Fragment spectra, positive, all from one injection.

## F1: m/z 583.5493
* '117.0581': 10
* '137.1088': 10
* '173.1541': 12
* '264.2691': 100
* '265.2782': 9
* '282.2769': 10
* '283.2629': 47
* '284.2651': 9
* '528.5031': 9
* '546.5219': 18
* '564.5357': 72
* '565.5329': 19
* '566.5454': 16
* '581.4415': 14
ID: Probably Cer 36:1;O3, C36H71NO4, as [M+H]+. The selected precursor is its M+1 isotope peak. (p = 0.74). Elutes at 8.9 min.

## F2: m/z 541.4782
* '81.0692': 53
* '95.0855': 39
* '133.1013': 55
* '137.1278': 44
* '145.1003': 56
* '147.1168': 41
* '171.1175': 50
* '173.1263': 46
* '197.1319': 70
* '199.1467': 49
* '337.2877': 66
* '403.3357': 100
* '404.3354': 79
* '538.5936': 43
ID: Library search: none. No formula scored well. Small ions: 171.1175 C13H15+, 147.1168 C11H15+, 145.1003 C11H13+, 133.1013 C10H13+, 95.0855 C7H11+, 81.0692 C6H9+. Elutes at 9.6 min.

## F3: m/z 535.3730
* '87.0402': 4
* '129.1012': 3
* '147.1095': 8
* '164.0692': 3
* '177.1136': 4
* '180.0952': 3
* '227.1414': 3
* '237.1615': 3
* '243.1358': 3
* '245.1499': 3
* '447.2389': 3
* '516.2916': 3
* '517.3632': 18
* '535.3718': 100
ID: Ion formula probably C30H51N2O6+. This scan alone may not settle the call. Elutes at 3.6 min.

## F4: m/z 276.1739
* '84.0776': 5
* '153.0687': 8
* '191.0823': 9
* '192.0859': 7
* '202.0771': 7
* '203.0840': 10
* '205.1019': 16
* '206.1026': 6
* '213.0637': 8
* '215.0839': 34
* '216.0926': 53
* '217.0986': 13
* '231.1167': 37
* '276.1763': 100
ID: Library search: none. Formula candidates: C20H22N+, score 0.86. Top candidate: [M+H]+ of C20H21N. If C20H22N+: main product ions: 231.1167 C18H15+, 205.1019 C16H13+, 203.0840 C16H11+, 153.0687 C12H9+. Precursor loses C2H7N to 231.1167. Elutes at 4.2 min.

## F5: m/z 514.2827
* '183.1176': 15 C14H15+
* '200.1516': 9
* '227.1511': 10
* '249.1627': 9 C19H21+
* '307.2436': 15 C20H35S+
* '335.2353': 32 C24H31O+ (loss of C2H13NO6S)
* '336.2434': 21 C24H32O+•
* '353.2510': 30
* '460.2545': 41
* '478.2590': 59 C26H40NO5S+ (loss of 2 H2O)
* '496.2717': 100 C26H42NO6S+ (loss of H2O)
* '497.2775': 17
* '512.2990': 15
* '514.2819': 71 C26H44NO7S+ precursor
ID: Ion C26H44NO7S+, likely [M+H]+ of C26H43NO7S; structure open. Likely class: Steroids and steroid derivatives. (p = 0.78). Elutes at 3.6 min.
Candidates for C26H43NO7S [M+H]+, with the chance of each: 7-oxo-taurodeoxycholate, CC(CCC(=O)NCCS(=O)(=O)O)C1CCC2C3C(=O)CC4CC(O)CCC4(C)C3CC(O)C12C: 38%; CC(CCC(=O)C(CN)S(=O)(=O)O)C1CCC2C3C(=O)CC4CC(O)CCC4(C)C3CC(O)C12C: 4%; none of these: 58%

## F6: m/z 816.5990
* '87.0438': 6 C4H7O2+
* '227.2015': 21 C14H27O2+
* '337.2532': 6 C24H33O+
* '355.2638': 100 C24H35O2+
* '356.2656': 24
* '373.2745': 12 C24H37O3+
* '727.5302': 11 C48H71O5+ (loss of H11NO4)
* '745.5357': 8 C48H73O6+ (loss of H9NO3)
* '763.5673': 7 C45H79O9+ (loss of C3H3N)
* '781.5642': 7 C48H77O8+ (loss of H2O + NH3)
* '799.5723': 9 C48H79O9+ (loss of NH3)
* '812.4104': 9
* '814.5479': 6
* '816.6025': 31 C48H82NO9+ precursor
ID: Ion C48H82NO9+, likely [M+NH4]+ of C48H78O9; structure open. Likely class: Steroids and steroid derivatives. (p = 0.75). Elutes at 6.7 min.
Candidates for C48H78O9 [M+NH4]+, with the chance of each: CC(CCC(=O)OC1CCC2(C)C(C1)CC(O)C1C2CC(O)C2(C)C(C(C)CCC(=O)O)CCC12)C1CCC2C3C(O)CC4CC(O)CCC4(C)C3CC(O)C12C: 38%; none of these: 62%

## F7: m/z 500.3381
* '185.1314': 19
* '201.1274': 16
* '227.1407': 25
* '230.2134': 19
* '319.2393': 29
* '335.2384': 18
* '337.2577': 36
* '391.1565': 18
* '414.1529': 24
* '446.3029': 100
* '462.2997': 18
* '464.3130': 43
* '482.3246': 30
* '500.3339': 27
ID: Ion formula probably C30H46NO5+. Elutes at 5.2 min.

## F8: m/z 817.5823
* '215.1284': 34 C11H19O4+
* '337.2501': 11 C24H33O+
* '353.2462': 9 C24H33O2+
* '355.2639': 100 C24H35O2+
* '356.2706': 23 C24H36O2+•
* '371.2611': 21
* '373.2729': 68 C24H37O3+
* '374.2747': 19
* '389.2677': 11 C24H37O4+
* '390.2675': 11
* '391.2831': 16 C24H39O4+
* '407.2815': 52
* '408.2811': 20 C31H36+•
* '817.5878': 8 C48H81O10+ precursor
ID: [2M+H]+ of C24H40O5; probably cholic acid, CC(CCC(=O)O)C1CCC2C3C(O)CC4CC(O)CCC4(C)C3CC(O)C12C or a near isomer. Likely class: Steroids and steroid derivatives. This ion alone may not settle the call. (p = 0.71). Elutes at 4.0 min.

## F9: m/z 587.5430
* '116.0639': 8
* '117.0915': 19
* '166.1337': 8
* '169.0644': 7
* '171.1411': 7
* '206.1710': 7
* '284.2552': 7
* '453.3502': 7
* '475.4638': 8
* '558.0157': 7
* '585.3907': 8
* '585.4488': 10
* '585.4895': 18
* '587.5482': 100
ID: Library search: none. No formula scored well. Small ions: 117.0915 C6H13O2+. Elutes at 8.9 min.

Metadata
Species: Homo sapiens
Instrument: maXis
Preparation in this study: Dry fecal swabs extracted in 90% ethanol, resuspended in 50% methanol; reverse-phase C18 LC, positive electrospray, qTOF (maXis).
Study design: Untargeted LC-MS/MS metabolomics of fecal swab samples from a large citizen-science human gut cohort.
Clinical group: unhealthy (not otherwise specified)
Material: feces
Extract: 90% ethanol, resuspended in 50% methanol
Project: AmericanGut3K dataset
Tags: Fecal
